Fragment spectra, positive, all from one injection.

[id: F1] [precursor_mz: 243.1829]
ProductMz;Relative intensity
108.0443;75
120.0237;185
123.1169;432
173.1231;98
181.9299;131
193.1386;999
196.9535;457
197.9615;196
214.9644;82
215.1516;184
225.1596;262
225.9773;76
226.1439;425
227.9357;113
Mass differences fit C2H4 to 215.1516. By mass alone: 123.1169 C9H15+. Formula: undetermined. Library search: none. RT = 1919 s

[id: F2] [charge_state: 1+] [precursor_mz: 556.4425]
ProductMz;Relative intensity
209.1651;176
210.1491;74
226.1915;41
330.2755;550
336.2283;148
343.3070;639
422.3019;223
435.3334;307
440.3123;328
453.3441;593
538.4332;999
Mass differences fit H2O to 538.4332. Formula: undetermined. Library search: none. RT = 1931 s

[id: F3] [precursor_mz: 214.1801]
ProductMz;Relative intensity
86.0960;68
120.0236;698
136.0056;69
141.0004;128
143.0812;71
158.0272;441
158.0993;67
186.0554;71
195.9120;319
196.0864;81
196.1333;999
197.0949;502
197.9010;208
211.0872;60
By mass alone: 86.0960 C5H12N+. Formula: undetermined. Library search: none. RT = 1921 s

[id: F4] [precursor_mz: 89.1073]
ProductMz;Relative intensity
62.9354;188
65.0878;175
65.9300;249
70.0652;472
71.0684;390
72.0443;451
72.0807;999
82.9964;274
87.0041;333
Best ion formula, uncertain: C4H13N2+. Much of the strong signal is not assigned to this ion. RT = 1845 s

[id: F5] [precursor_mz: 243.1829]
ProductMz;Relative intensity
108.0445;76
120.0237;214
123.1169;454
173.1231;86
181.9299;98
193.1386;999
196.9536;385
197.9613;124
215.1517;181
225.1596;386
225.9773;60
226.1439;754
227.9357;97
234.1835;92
Mass differences fit C2H4 to 215.1517. By mass alone: 123.1169 C9H15+. Formula: undetermined. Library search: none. RT = 1856 s

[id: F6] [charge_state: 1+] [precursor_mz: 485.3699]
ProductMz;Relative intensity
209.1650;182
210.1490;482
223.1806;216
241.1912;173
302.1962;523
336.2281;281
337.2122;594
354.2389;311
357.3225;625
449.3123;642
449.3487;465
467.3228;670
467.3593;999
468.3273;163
Mass differences fit H2O to 467.3593, 2 H2O to 449.3487. Formula: undetermined. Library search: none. RT = 1853 s

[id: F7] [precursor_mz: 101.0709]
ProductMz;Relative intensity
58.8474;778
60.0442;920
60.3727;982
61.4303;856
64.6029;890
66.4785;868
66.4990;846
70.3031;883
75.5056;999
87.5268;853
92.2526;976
Best ion formula, uncertain: C4H9N2O+. This ion alone may not settle the call. Much of the strong signal is not assigned to this ion. RT = 1897 s

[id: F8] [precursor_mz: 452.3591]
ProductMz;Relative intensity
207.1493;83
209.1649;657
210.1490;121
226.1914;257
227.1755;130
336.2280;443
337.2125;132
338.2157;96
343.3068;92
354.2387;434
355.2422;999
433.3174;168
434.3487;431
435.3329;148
Mass differences fit NH3 to 435.3329, H2O to 434.3487. Formula: undetermined. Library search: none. RT = 1895 s

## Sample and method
Source given for the study: environmental samples
Acquired on: LTQ Orbitrap Velos Pro
Microcosm type: biotic
Time: day 7
Health: hydraulic fracturing unimpacted
Material: stream water
Setting: East Elk stream
Treatment: DBNPA biocide
Study: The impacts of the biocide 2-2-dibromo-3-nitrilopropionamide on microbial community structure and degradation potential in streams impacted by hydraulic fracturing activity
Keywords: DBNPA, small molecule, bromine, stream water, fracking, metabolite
